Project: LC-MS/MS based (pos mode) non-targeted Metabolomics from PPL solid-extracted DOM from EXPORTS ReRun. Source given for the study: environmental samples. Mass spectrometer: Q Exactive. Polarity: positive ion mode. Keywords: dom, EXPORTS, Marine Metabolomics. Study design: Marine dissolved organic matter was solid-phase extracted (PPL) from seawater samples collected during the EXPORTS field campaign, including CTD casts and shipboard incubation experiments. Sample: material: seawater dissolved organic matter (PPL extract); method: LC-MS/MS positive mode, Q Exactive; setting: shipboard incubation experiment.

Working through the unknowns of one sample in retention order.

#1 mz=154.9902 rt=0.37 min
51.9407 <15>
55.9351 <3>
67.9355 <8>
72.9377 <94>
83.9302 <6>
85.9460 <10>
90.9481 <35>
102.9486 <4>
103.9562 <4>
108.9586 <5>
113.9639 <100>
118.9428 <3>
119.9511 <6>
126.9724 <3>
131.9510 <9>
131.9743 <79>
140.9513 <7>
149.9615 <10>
Reads as inorganic or metal-containing ion.

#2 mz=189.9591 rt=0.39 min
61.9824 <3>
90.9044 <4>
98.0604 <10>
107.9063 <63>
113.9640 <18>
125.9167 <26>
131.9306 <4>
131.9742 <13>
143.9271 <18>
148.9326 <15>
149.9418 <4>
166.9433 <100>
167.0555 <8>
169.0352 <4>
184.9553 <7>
Reads as inorganic or metal-containing ion.

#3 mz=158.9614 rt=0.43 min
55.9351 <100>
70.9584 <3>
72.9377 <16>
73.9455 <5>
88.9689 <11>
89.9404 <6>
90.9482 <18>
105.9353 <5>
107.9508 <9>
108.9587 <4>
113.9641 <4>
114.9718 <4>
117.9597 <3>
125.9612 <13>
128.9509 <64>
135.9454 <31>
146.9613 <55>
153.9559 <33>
Reads as inorganic or metal-containing ion.

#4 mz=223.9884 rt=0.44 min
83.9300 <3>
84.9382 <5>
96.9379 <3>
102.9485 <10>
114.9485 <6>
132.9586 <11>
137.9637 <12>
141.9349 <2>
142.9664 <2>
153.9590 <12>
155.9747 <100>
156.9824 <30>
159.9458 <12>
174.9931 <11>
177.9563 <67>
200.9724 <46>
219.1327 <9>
Reads as inorganic or metal-containing ion.

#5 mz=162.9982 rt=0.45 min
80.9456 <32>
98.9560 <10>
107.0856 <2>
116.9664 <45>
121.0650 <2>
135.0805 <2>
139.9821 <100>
Reads as inorganic or metal-containing ion.

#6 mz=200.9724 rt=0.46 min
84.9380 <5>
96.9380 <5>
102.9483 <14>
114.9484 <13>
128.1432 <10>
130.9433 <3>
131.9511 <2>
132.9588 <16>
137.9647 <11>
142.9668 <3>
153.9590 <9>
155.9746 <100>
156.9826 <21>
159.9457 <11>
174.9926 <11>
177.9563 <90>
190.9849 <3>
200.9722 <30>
Reads as inorganic or metal-containing ion.

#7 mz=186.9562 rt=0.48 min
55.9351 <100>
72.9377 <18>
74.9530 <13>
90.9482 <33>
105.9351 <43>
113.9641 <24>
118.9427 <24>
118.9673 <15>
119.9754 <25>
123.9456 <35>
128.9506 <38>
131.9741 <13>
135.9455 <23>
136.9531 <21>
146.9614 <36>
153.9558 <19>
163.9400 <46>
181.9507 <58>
Reads as inorganic or metal-containing ion.

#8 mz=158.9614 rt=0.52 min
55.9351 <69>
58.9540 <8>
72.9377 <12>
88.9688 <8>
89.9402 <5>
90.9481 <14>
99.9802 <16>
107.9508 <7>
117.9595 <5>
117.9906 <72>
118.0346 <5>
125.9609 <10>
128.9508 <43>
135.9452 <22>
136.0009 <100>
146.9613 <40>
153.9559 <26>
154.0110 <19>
Reads as inorganic or metal-containing ion.

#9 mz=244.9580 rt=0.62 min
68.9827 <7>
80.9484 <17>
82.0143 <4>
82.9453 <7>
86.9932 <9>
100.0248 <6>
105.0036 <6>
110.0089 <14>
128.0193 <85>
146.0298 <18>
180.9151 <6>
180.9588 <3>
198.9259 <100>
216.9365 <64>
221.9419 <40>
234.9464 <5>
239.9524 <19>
Reads as inorganic or metal-containing ion.

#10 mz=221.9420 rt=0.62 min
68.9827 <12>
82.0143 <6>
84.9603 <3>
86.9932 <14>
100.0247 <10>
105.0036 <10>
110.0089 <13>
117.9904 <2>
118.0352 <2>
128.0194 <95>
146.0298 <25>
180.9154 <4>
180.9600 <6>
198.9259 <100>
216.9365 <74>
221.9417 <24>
Reads as metal adduct ion.

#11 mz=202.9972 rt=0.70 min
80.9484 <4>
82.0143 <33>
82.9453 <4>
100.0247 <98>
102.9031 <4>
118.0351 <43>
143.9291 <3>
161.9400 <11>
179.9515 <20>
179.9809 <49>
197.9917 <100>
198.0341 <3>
Likely magnesium adduct ion: MgC4H7N2O4S+.

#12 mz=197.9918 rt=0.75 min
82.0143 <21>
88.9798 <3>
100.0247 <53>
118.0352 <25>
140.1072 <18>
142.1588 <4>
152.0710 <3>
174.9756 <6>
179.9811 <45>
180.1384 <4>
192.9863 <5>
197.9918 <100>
Neutral losses: H2O to 179.9811, SO3 to 118.0352.

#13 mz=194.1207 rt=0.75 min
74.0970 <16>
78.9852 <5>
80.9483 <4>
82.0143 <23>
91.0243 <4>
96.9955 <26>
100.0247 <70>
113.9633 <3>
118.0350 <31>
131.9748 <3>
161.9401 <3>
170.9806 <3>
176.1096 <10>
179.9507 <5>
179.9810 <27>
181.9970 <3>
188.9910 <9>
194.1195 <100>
Neutral losses: H2O to 176.1096. Small ions: 74.0970 C4H12N+.

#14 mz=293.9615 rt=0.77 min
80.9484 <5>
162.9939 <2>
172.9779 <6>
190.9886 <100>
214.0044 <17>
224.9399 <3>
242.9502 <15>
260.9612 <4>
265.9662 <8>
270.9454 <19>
Reads as inorganic or metal-containing ion.

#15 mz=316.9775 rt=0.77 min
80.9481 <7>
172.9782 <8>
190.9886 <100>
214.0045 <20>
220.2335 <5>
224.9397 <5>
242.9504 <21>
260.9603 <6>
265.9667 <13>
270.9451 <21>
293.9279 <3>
Reads as inorganic or metal-containing ion.

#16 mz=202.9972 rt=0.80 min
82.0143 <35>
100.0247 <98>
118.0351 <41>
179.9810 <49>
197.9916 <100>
Likely magnesium adduct ion: MgC4H7N2O4S+.

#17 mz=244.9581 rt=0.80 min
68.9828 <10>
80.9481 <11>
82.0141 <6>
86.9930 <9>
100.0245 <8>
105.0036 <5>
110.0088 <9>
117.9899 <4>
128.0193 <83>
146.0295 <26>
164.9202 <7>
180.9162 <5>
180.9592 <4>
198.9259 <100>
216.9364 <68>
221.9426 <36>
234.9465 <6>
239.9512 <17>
Reads as inorganic or metal-containing ion.

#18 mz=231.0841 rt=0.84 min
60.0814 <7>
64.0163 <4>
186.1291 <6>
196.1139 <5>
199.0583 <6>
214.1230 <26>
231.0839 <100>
Neutral losses: CH4O to 199.0583. Small ions: 60.0814 C3H10N+.

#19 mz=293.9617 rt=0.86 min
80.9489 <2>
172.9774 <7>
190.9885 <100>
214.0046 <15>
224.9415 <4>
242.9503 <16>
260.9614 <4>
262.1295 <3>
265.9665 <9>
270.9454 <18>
Reads as inorganic or metal-containing ion.

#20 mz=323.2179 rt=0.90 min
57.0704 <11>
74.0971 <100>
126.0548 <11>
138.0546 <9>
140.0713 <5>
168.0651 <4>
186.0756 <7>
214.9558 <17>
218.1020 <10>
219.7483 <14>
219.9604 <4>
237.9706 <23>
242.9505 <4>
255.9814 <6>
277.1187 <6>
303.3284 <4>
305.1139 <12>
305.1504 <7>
Small ions: 57.0704 C4H9+.

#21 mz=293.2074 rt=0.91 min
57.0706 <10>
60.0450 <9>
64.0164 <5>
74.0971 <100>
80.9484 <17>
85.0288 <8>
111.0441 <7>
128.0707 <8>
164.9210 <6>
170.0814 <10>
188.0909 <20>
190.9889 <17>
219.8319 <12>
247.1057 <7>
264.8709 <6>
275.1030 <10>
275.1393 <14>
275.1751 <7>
Small ions: 85.0288 C4H5O2+.

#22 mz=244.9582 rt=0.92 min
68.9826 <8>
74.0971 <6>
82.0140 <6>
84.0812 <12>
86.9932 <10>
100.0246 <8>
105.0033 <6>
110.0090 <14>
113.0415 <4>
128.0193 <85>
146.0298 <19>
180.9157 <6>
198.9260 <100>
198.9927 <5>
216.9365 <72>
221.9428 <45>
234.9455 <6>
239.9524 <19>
Reads as inorganic or metal-containing ion.

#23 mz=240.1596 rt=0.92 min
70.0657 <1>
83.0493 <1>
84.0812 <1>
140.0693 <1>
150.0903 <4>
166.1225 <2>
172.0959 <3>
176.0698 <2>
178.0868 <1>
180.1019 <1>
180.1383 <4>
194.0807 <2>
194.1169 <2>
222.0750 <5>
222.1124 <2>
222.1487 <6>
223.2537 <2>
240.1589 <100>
Neutral losses: H2O to 222.1487, C2H4O2 to 180.1383. Fragments: 222.1487 C13H20NO2+, 180.1383 C11H18NO+, 166.1225 C10H16NO+. Ion formula C13H22NO3+; adduct and structure open.

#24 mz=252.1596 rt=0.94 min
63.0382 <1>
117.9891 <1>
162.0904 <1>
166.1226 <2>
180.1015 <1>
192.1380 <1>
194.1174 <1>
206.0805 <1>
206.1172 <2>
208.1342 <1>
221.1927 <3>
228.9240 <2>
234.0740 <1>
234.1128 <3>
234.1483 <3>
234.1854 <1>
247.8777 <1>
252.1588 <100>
Neutral losses: C2H6O to 206.1172, C2H4O2 to 192.1380. Ion formula C14H22NO3+; adduct and structure open. A better scan would help confirm this.

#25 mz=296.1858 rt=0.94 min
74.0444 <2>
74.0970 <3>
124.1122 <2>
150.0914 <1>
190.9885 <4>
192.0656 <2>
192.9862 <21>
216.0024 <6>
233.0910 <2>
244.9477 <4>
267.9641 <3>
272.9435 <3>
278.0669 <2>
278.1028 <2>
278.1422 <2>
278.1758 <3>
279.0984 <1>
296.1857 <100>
Neutral losses: H2O to 278.1758. Ion formula probably C16H26NO4+. A better scan would help confirm this.
